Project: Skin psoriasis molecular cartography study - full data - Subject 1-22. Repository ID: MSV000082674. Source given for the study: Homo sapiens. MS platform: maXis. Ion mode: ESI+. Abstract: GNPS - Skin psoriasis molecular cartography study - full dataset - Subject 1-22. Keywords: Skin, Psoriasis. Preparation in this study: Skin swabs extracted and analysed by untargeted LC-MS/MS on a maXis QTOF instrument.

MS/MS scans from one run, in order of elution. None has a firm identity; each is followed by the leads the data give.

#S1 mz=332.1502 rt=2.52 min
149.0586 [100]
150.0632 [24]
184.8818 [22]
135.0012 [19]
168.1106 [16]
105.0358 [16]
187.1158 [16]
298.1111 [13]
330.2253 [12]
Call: Tentative composition C18H22NO5+. A better scan would help confirm this. Much of the strong signal is not assigned to this ion.

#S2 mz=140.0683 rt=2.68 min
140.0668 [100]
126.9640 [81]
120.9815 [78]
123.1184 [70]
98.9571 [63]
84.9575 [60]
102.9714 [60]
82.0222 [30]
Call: Tentative composition C5H11NNaO2+. This ion alone may not settle the call. Much of the strong signal is not assigned to this ion.

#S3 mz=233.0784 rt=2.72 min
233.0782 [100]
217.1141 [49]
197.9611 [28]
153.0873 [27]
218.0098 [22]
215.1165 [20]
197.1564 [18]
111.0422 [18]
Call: Tentative composition C11H14NaO4+. This ion alone may not settle the call.

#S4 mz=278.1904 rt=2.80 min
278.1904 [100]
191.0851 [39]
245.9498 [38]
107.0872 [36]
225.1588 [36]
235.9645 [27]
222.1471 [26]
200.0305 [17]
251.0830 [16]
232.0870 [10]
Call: Tentative composition C20H24N+. Much of the strong signal is not assigned to this ion.

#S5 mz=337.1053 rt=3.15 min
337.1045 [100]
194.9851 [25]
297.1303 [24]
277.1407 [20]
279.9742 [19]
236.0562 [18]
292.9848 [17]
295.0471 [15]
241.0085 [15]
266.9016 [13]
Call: Tentative composition C18H18NaO5+. This ion alone may not settle the call. Much of the strong signal is not assigned to this ion.

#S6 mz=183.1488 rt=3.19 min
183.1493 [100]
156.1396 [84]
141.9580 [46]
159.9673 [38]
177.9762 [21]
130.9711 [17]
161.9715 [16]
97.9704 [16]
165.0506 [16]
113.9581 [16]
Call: The ion is C10H19N2O+. A better scan would help confirm this. Much of the strong signal is not assigned to this ion.

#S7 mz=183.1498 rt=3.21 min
156.1385 [100] (C9H18NO+)
183.1498 [81] (precursor)
159.9698 [14]
157.1432 [13]
97.9681 [9]
156.1601 [6]
148.9753 [6]
113.9634 [6]
124.0375 [5]
161.9721 [5]
Call: Ion C10H19N2O+, likely [M+H]+ of C10H18N2O; structure open. A better scan would help confirm this. (p = 0.75)

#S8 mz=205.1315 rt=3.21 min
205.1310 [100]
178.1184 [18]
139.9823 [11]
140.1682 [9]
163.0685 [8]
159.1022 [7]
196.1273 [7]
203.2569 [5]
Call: Tentative composition C10H18N2NaO+. A better scan would help confirm this.

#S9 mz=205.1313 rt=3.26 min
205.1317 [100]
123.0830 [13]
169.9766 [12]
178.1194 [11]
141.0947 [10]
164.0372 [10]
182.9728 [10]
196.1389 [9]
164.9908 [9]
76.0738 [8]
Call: Tentative composition C10H18N2NaO+. A better scan would help confirm this.

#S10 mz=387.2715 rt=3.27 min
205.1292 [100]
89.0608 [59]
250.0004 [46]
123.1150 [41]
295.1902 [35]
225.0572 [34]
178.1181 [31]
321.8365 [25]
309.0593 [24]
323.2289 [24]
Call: Tentative composition C20H36N4NaO2+. A better scan would help confirm this.

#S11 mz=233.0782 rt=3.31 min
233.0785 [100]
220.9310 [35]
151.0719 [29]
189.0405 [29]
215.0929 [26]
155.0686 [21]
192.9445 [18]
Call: Tentative composition C11H14NaO4+.

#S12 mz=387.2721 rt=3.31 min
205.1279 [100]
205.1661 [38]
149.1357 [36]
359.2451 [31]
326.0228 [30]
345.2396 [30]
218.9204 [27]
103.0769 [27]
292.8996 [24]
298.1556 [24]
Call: The ion is C20H36N4NaO2+. A better scan would help confirm this. Much of the strong signal is not assigned to this ion.

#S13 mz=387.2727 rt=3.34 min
205.1303 [100] (C10H18N2NaO+)
206.1431 [20]
223.1397 [19]
178.1189 [18]
202.1024 [16]
367.9675 [16]
102.0923 [15] (C5H12NO+)
218.8822 [12]
121.1017 [12] (C9H13+)
350.1066 [11]
Call: The ion is C20H36N4NaO2+. A better scan would help confirm this. (p = 0.96)

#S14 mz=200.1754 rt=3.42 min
183.1505 [100] (C10H19N2O+)
156.1379 [56] (C9H18NO+)
184.1481 [25]
157.1375 [16]
107.0790 [13]
169.1174 [11]
175.9876 [9]
87.0295 [9]
185.1549 [8]
130.9962 [8]
Call: Tentative composition C10H22N3O+. This ion alone may not settle the call. (p = 0.82)

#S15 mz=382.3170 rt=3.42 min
183.1497 [100] (C10H19N2O+)
156.1383 [52] (C9H18NO+)
184.1557 [34]
157.1426 [15]
359.2452 [15]
313.1128 [14]
283.0260 [12]
283.1732 [12]
184.0853 [12]
365.2308 [11]
Call: Tentative composition C20H40N5O2+. This ion alone may not settle the call. (p = 0.81)
